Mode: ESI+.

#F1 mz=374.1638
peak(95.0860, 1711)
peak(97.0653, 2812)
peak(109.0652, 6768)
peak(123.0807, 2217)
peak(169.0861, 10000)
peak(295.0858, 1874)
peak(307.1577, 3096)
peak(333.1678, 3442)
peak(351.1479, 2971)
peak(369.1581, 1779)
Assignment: Fragments with one fitting formula: 95.0860 C7H11+. Formula: undetermined. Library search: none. Retention 537 s.

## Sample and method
Mass spectrometer: Q Exactive
Sample metadata: run type: blank; method: IODA acquisition, positive mode
Project: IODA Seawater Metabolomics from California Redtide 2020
